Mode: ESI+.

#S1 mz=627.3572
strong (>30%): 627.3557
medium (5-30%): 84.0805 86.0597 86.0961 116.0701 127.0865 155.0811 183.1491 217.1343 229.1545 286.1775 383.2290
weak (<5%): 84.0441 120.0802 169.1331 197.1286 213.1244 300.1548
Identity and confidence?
Tentative composition C28H48N7O9+. The selected precursor is its M+1 isotope peak. It comes off at 4.7 min.

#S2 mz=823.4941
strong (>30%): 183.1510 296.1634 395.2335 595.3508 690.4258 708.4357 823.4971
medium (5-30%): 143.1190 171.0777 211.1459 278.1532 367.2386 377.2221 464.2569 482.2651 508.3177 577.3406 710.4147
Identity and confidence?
No annotation. It comes off at 4.8 min.

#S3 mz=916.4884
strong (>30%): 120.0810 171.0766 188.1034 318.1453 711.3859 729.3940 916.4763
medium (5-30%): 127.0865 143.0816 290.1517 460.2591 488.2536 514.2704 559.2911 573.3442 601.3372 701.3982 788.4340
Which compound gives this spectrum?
Fragments with one fitting formula: 171.0766 C7H11N2O3+, 143.0816 C6H11N2O2+, 127.0865 C6H11N2O+, 120.0810 C8H10N+. It comes off at 4.7 min.

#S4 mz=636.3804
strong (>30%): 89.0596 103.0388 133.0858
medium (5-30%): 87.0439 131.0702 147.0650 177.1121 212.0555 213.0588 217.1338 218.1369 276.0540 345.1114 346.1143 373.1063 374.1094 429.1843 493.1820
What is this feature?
Composition C27H58NO15+; not identified further. Class: Carboxylic acids and derivatives. This scan alone may not settle the call. It comes off at 4.7 min.
Peak assignments: m/z 346.1143 C14H20NO9+; m/z 212.0555 C9H10NO5+; m/z 147.0650 C6H11O4+; m/z 131.0702 C6H11O3+; m/z 103.0388 C4H7O3+; m/z 89.0596 C4H9O2+; m/z 87.0439 C4H7O2+

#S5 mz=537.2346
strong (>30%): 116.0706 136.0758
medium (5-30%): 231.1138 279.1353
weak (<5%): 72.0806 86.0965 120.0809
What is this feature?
Fragments with one fitting formula: 136.0758 C8H10NO+, 116.0706 C5H10NO2+. It comes off at 4.9 min.

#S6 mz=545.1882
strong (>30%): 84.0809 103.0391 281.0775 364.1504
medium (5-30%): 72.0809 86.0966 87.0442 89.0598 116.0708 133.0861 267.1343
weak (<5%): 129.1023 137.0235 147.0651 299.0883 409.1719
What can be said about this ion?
Fragments with one fitting formula: 116.0708 C5H10NO2+, 103.0391 C4H7O3+, 89.0598 C4H9O2+, 87.0442 C4H7O2+, 86.0966 C5H12N+, 84.0809 C5H10N+, 72.0809 C4H10N+. Candidate ion formulas, none certain: C25H29N4O10+, score 0.09. It comes off at 4.9 min.

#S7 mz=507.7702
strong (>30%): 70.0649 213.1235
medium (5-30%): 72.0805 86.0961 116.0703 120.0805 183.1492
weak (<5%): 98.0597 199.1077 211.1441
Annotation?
Fragments with one fitting formula: 120.0805 C8H10N+, 116.0703 C5H10NO2+, 86.0961 C5H12N+, 72.0805 C4H10N+, 70.0649 C4H8N+. It comes off at 4.7 min.

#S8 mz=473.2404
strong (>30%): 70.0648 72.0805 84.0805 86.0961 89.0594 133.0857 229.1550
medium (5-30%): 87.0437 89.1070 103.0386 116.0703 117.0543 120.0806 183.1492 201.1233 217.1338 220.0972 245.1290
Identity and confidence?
Tentative composition C24H33N4O6+. It comes off at 4.8 min.
Peak assignments: m/z 245.1290 C14H17N2O2+; m/z 229.1550 C11H21N2O3+; m/z 220.0972 C12H14NO3+; m/z 217.1338 C13H17N2O+; m/z 201.1233 C9H17N2O3+; m/z 183.1492 C10H19N2O+; m/z 120.0806 C8H10N+; m/z 117.0543 C5H9O3+; m/z 116.0703 C5H10NO2+; m/z 103.0386 C4H7O3+; m/z 89.1070 C4H13N2+; m/z 87.0437 C4H7O2+; m/z 86.0961 C5H12N+; m/z 84.0805 C5H10N+; m/z 72.0805 C4H10N+; m/z 70.0648 C4H8N+

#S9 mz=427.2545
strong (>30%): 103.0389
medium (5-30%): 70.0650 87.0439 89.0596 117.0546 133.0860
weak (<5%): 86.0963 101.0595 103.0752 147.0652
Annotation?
Tentative composition C19H39O10+. It comes off at 4.9 min.
Peak assignments: m/z 117.0546 C5H9O3+; m/z 103.0389 C4H7O3+; m/z 101.0595 C5H9O2+; m/z 89.0596 C4H9O2+; m/z 87.0439 C4H7O2+

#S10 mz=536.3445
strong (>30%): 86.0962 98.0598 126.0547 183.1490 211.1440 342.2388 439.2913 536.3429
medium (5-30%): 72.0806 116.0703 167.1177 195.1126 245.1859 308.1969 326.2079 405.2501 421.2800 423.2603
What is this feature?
C27H46N5O6+; most likely C27H45N5O6 as [M+H]+. No structure assigned. This scan alone may not settle the call. It comes off at 4.7 min.
Peak assignments: m/z 536.3429 C27H46N5O6+ precursor; m/z 439.2913 C22H39N4O5+ (loss of C5H7NO); m/z 423.2603 C21H35N4O5+; m/z 421.2800 C22H37N4O4+; m/z 405.2501 C21H33N4O4+; m/z 342.2388 C17H32N3O4+; m/z 326.2079 C16H28N3O4+; m/z 308.1969 C16H26N3O3+; m/z 245.1859 C12H25N2O3+; m/z 211.1440 C11H19N2O2+; m/z 195.1126 C10H15N2O2+; m/z 183.1490 C10H19N2O+; m/z 167.1177 C9H15N2O+; m/z 126.0547 C6H8NO2+; m/z 116.0703 C5H10NO2+; m/z 98.0598 C5H8NO+; m/z 86.0962 C5H12N+; m/z 72.0806 C4H10N+

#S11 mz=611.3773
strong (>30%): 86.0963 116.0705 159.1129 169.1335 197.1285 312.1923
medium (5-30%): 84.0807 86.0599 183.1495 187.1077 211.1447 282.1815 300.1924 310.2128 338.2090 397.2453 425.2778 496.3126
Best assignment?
[M+H]+ of C29H50N6O8; a weak lead is CC(C)CC(NC(=O)C(NC(=O)C1CCCN1C(=O)C(N)CO)C(C)C)C(=O)NC(C(=O)N1CCCC1C(=O)O)C(C)C or something close to it. Class: Polypeptides. It comes off at 4.8 min.
Peak assignments: m/z 496.3126 C24H42N5O6+; m/z 397.2453 C19H33N4O5+; m/z 312.1923 C15H26N3O4+; m/z 310.2128 C16H28N3O3+; m/z 300.1924 C14H26N3O4+; m/z 282.1815 C14H24N3O3+; m/z 211.1447 C11H19N2O2+; m/z 197.1285 C10H17N2O2+; m/z 187.1077 C8H15N2O3+; m/z 183.1495 C10H19N2O+; m/z 169.1335 C9H17N2O+; m/z 159.1129 C7H15N2O2+; m/z 116.0705 C5H10NO2+; m/z 86.0963 C5H12N+; m/z 86.0599 C4H8NO+; m/z 84.0807 C5H10N+

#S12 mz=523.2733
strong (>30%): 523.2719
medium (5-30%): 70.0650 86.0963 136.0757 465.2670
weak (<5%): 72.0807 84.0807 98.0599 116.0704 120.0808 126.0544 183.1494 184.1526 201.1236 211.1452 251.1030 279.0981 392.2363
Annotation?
Fragments with one fitting formula: 136.0757 C8H10NO+, 120.0808 C8H10N+, 116.0704 C5H10NO2+, 98.0599 C5H8NO+, 86.0963 C5H12N+, 84.0807 C5H10N+, 72.0807 C4H10N+, 70.0650 C4H8N+. It comes off at 4.7 min.

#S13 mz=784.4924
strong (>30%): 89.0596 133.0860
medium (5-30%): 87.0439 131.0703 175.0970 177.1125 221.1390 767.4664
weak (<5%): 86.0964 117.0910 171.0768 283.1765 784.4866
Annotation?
Likely HO-PEG17-OH, OCCOCCOCCOCCOCCOCCOCCOCCOCCOCCOCCOCCOCCOCCOCCOCCOCCO (C34H70O18, [M+NH4]+). Class: Organooxygen compounds. It comes off at 4.8 min.
Peak assignments: m/z 784.4866 C34H74NO18+ precursor; m/z 221.1390 C10H21O5+; m/z 175.0970 C8H15O4+; m/z 131.0703 C6H11O3+; m/z 89.0596 C4H9O2+; m/z 87.0439 C4H7O2+
Candidates for C34H70O18 [M+NH4]+, with the chance of each: HO-PEG17-OH, OCCOCCOCCOCCOCCOCCOCCOCCOCCOCCOCCOCCOCCOCCOCCOCCOCCO, p=86%; not listed, p=14%

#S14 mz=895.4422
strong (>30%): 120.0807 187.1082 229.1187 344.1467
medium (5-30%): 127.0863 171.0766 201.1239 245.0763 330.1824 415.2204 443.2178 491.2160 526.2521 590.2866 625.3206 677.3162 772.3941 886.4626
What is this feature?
Fragments with one fitting formula: 171.0766 C7H11N2O3+, 127.0863 C6H11N2O+, 120.0807 C8H10N+. It comes off at 4.8 min.

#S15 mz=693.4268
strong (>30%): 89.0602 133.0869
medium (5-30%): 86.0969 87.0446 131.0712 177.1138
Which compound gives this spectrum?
Fragments with one fitting formula: 89.0602 C4H9O2+, 87.0446 C4H7O2+, 86.0969 C5H12N+. It comes off at 4.9 min.

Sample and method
Sample origin: Burkholderia
Mass spectrometer: Orbitrap ID-X
Sample: extract: XAD resin; method: Orbitrap ID-X LC-MS/MS; medium: M9
Title: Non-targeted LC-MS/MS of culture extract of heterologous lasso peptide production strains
